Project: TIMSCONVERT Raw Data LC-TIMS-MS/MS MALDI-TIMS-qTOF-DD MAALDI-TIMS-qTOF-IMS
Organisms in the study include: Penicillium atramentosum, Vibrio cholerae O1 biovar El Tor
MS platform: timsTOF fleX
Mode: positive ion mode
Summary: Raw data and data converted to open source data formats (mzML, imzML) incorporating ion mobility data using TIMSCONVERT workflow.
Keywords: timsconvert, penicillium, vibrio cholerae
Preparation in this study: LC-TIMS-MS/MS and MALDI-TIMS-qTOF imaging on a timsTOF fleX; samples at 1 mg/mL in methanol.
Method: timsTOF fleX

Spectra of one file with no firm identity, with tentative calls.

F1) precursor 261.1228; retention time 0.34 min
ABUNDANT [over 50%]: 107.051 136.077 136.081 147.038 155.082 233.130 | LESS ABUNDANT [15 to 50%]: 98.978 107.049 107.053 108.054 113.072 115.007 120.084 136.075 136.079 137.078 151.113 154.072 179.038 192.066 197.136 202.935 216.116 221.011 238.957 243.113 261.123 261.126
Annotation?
Tentatively cyclo(tyrosyl-prolyl), O=C1NC(Cc2ccc(O)cc2)C(=O)N2CCCC12 or a related isomer (C14H16N2O3, [M+H]+).

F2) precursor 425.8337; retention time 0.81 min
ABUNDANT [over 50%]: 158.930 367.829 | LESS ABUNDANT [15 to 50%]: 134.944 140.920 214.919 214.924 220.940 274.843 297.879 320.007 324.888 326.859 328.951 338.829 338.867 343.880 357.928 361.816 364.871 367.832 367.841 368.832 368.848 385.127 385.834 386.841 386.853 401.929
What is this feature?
Reads as inorganic or metal-containing ion.

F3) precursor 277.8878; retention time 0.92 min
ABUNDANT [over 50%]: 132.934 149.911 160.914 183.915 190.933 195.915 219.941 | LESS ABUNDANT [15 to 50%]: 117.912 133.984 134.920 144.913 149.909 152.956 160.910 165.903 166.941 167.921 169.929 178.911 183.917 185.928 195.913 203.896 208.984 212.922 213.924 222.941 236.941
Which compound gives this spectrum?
Reads as inorganic or metal-containing ion.

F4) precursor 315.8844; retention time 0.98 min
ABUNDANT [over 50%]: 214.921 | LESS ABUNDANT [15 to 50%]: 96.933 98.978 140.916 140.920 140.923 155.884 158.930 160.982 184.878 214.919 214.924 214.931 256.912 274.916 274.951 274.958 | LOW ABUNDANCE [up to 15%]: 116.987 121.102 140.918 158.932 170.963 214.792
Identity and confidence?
Reads as inorganic or metal-containing ion.

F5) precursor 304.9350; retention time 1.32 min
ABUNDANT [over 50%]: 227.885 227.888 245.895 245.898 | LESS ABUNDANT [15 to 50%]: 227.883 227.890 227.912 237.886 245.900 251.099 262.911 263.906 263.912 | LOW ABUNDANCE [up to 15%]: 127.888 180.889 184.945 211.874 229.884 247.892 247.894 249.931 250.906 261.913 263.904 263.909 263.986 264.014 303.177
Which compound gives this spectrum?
Reads as inorganic or metal-containing ion.

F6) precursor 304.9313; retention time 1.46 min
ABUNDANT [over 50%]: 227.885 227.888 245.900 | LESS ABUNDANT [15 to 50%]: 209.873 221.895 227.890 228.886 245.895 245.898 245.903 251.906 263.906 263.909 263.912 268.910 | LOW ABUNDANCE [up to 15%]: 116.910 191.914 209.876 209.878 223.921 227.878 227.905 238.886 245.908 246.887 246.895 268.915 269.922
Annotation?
Reads as inorganic or metal-containing ion.

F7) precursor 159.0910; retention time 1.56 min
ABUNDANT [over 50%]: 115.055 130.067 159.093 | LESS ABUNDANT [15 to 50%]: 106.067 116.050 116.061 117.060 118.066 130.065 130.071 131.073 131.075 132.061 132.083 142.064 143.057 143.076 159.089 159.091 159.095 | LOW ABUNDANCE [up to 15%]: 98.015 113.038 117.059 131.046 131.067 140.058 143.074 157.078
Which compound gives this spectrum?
Best ion formula, uncertain: C10H11N2+.

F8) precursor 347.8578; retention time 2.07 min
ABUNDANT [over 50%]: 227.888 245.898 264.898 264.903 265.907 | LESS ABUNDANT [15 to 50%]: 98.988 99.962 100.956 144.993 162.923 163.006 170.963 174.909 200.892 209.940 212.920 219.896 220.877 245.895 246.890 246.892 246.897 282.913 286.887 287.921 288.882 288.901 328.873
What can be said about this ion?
Reads as inorganic or metal-containing ion.

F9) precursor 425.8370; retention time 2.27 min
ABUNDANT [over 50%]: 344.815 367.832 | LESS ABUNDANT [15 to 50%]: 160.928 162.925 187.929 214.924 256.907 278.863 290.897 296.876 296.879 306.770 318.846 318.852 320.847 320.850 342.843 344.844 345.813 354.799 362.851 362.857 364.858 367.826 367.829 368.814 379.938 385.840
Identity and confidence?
Reads as inorganic or metal-containing ion.

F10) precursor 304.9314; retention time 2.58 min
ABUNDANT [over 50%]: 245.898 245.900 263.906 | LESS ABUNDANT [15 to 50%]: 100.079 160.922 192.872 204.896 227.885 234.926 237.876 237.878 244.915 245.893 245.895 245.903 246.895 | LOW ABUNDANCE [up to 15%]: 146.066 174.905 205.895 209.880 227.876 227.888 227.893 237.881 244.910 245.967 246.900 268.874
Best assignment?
Reads as inorganic or metal-containing ion.

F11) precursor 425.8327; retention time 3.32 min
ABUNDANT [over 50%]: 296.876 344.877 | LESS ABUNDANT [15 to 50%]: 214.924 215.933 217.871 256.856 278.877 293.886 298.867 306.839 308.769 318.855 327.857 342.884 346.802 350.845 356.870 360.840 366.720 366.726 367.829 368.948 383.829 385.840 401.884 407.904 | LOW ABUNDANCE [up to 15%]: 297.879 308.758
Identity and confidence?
Reads as inorganic or metal-containing ion.

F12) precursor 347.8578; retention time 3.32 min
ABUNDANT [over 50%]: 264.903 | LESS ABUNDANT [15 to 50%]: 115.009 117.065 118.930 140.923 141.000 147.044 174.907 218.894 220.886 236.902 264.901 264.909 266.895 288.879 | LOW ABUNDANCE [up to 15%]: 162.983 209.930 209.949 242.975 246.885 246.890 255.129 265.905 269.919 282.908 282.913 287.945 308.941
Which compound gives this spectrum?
Reads as inorganic or metal-containing ion.

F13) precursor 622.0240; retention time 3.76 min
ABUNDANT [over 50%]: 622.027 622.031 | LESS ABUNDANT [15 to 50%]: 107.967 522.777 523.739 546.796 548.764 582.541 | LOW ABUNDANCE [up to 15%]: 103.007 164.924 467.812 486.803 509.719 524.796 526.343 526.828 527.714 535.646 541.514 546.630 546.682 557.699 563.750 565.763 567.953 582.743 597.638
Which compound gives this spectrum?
Reads as inorganic or metal-containing ion.

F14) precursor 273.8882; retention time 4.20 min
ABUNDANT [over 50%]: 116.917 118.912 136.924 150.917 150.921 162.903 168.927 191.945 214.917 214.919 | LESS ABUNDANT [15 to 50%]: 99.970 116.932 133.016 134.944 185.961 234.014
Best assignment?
Reads as inorganic or metal-containing ion.

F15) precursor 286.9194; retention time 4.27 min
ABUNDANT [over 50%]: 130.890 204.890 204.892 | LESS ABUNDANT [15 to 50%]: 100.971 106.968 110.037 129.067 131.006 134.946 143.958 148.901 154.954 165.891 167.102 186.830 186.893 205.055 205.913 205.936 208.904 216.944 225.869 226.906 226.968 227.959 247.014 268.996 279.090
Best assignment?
Reads as inorganic or metal-containing ion.

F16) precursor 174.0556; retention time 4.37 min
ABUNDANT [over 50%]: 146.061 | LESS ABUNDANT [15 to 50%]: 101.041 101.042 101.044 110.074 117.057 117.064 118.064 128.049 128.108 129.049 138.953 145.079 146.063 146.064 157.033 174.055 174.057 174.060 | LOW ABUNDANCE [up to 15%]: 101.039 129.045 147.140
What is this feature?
Best ion formula, uncertain: C10H8NO2+.

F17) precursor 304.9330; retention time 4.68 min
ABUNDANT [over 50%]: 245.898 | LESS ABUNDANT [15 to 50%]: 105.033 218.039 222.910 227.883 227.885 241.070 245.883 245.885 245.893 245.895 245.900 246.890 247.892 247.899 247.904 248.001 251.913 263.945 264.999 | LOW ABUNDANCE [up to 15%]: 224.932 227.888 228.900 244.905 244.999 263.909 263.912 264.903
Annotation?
Reads as inorganic or metal-containing ion.

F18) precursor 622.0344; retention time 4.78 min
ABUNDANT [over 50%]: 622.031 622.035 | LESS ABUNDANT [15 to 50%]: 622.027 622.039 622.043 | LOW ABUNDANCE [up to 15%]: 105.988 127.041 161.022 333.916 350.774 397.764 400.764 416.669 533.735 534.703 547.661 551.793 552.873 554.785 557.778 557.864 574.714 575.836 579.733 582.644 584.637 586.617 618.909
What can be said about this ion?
Reads as inorganic or metal-containing ion.

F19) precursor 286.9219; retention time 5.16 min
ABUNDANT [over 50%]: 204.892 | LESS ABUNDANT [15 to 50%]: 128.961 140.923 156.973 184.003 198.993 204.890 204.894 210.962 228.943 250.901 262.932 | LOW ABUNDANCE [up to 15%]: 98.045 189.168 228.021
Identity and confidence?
Reads as inorganic or metal-containing ion.
